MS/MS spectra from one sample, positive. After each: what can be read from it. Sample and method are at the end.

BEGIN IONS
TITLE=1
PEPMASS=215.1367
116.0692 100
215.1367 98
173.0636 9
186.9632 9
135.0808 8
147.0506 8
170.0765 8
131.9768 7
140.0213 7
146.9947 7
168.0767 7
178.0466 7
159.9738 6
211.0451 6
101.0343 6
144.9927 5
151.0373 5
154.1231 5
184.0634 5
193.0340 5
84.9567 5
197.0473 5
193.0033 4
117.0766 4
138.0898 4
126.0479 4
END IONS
Unassigned. tR 0.5 min.

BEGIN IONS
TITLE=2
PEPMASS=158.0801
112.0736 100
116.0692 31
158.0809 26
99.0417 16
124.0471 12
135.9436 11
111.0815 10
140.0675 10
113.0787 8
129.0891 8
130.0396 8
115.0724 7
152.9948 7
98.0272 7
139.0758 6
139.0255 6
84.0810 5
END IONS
Ion formula C7H12NO3+; adduct and structure open. A better scan would help confirm this. tR 0.7 min.

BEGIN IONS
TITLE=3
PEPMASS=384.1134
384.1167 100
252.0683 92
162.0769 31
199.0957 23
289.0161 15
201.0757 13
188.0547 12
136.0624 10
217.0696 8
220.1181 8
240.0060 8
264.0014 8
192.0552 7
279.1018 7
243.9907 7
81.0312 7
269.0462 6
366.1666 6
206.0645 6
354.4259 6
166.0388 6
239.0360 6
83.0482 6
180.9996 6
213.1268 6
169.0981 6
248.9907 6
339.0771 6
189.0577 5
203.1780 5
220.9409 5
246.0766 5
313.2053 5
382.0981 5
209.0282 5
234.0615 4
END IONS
Tentatively S-N6-succinyladenosine, O=C(O)CC(Nc1ncnc2c1ncn2C1OC(CO)C(O)C1O)C(=O)O (C14H17N5O8, [M+H]+). Likely class: Purine nucleosides. tR 1.1 min.
Annotated peaks: 384.1167 = C14H18N5O8+ (precursor); 217.0696 = C9H13O6+; 209.0282 = C6H9O8+; 206.0645 = C7H12NO6+; 199.0957 = C10H15O4+; 188.0547 = C7H10NO5+; 162.0769 = C7H8N5+; 83.0482 = C5H7O+
Possible structures for C14H17N5O8 [M+H]+ (probability): 0.52 S-N6-succinyladenosine, O=C(O)CC(Nc1ncnc2c1ncn2C1OC(CO)C(O)C1O)C(=O)O; 0.48 not listed

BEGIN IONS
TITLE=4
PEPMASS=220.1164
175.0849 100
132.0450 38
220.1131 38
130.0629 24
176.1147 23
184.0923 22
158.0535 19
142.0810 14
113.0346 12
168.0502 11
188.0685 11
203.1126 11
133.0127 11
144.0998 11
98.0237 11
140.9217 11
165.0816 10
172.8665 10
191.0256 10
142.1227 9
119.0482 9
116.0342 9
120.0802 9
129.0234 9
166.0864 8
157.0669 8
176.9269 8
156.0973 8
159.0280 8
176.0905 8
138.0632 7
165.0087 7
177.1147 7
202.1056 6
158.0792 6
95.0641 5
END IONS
Tentative composition C9H18NO5+. A better scan would help confirm this. tR 0.8 min.

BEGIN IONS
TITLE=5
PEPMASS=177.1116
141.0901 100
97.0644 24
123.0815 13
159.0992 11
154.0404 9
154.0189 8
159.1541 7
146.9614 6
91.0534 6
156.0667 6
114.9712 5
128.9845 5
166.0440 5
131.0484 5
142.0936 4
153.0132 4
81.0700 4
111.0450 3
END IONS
Tentative composition C8H17O4+. The call may need more than this one scan. tR 1.2 min.
Annotated peaks: 141.0901 = C8H13O2+ (loss of 2 H2O); 97.0644 = C6H9O+ (loss of C2H8O3); 91.0534 = C7H7+ (loss of CH10O4)

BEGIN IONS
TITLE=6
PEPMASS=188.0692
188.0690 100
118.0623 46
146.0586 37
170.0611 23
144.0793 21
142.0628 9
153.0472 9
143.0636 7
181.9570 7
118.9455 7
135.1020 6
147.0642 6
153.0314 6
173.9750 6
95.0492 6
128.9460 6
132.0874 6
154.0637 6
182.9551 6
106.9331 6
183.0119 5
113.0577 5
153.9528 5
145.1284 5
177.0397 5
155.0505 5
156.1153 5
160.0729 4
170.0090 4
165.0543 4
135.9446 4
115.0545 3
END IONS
Ion formula C11H10NO2+; adduct and structure open. A better scan would help confirm this. tR 1.3 min.

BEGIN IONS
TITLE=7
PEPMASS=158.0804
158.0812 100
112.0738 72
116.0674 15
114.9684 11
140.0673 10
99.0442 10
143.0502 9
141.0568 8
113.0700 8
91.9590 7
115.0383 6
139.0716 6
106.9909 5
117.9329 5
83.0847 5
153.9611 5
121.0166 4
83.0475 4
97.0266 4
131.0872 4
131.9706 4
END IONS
Ion formula C7H12NO3+; adduct and structure open. tR 0.8 min.

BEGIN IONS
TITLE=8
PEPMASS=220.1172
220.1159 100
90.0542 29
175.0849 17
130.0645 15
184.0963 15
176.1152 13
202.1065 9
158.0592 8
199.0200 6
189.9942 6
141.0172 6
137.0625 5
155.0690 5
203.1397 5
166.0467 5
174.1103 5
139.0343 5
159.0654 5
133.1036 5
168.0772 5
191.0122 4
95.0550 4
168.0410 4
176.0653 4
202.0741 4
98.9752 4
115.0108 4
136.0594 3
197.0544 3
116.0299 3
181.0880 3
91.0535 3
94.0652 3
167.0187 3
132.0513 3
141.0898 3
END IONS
Tentatively pantothenic acid, CC(C)(CO)C(O)C(=O)NCCC(=O)O (C9H17NO5, [M+H]+). tR 0.9 min.

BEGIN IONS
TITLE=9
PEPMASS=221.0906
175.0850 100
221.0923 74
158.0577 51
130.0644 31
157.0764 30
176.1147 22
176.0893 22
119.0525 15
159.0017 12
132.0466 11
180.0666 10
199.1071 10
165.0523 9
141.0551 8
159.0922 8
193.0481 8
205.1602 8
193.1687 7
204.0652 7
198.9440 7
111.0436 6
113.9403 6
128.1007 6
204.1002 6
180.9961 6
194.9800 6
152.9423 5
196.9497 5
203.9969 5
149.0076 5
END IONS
Mass differences fit CH2O2 to 175.0850. By mass alone: 141.0551 C7H9O3+, 130.0644 C9H8N+. tR 0.8 min.

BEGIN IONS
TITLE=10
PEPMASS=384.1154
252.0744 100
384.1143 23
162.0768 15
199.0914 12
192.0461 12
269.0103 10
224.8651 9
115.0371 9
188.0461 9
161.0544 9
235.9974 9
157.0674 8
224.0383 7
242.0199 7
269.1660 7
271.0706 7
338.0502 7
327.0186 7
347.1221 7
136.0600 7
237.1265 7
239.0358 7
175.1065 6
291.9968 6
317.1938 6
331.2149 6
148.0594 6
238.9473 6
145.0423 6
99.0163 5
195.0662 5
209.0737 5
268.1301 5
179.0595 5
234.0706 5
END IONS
Tentatively S-N6-succinyladenosine, O=C(O)CC(Nc1ncnc2c1ncn2C1OC(CO)C(O)C1O)C(=O)O (C14H17N5O8, [M+H]+). tR 1.1 min.
Annotated peaks: 384.1143 = C14H18N5O8+ (precursor); 268.1301 = C12H18N3O4+; 252.0744 = C11H12N2O5+•; 234.0706 = C7H12N3O6+; 195.0662 = C11H7N4+; 179.0595 = C12H7N2+; 161.0544 = C5H9N2O4+; 148.0594 = C5H10NO4+; 136.0600 = C4H10NO4+
Possible structures for C14H17N5O8 [M+H]+ (probability): 0.52 S-N6-succinyladenosine, O=C(O)CC(Nc1ncnc2c1ncn2C1OC(CO)C(O)C1O)C(=O)O; 0.48 not listed

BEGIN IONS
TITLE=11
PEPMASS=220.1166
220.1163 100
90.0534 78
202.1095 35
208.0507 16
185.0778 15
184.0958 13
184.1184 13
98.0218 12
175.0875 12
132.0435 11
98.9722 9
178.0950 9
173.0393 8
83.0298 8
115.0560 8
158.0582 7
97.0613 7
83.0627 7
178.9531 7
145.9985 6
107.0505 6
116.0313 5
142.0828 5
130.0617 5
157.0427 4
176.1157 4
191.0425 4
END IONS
Tentative composition C9H18NO5+. tR 0.9 min.

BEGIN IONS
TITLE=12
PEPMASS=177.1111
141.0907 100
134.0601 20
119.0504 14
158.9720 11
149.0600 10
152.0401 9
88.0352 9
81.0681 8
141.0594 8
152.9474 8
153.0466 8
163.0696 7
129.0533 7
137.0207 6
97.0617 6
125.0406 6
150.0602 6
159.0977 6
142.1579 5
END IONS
Mass differences fit 2 H2O to 141.0907. Formula candidates: C8H17O4+ (20% of fragment height). tR 1.1 min.

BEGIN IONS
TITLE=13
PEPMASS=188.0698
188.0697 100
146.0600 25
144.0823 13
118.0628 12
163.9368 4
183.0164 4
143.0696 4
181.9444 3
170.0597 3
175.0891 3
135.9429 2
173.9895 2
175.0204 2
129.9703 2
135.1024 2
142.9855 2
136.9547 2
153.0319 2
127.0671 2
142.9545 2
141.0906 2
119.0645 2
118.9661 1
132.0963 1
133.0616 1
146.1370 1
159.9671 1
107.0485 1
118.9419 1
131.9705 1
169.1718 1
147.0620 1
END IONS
Ion formula C11H10NO2+; adduct and structure open. tR 1.4 min.

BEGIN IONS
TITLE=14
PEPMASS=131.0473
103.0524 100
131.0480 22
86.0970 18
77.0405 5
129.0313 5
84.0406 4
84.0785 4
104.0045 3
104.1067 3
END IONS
Mass differences fit CO to 103.0524. tR 0.7 min.

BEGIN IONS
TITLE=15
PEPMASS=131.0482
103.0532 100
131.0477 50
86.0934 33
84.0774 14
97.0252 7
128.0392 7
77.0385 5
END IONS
Tentative composition C9H7O+. A better scan would help confirm this. tR 0.7 min.
Annotated peaks: 131.0477 = C9H7O+ (precursor); 103.0532 = C8H7+ (loss of CO); 77.0385 = C6H5+ (loss of C3H2O)
Possible structures for C9H8O2 [M+H-H2O]+ (probability): 0.24 Cinnamic acid, O=C(O)C=Cc1ccccc1; 0.76 not listed

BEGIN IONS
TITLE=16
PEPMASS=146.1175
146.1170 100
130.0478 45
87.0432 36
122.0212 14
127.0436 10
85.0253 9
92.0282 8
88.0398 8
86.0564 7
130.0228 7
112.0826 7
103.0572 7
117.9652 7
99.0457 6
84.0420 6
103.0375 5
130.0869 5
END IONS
Ion formula C7H16NO2+; adduct and structure open. tR 0.5 min.

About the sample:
Species: Homo sapiens
Instrument: maXis
Study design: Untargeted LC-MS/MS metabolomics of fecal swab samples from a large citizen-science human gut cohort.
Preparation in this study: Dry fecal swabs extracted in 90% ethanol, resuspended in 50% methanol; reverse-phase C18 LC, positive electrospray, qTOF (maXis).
Material: feces
Extract: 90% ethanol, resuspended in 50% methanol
Study: AmericanGut3K dataset
Tags: Fecal
Accession: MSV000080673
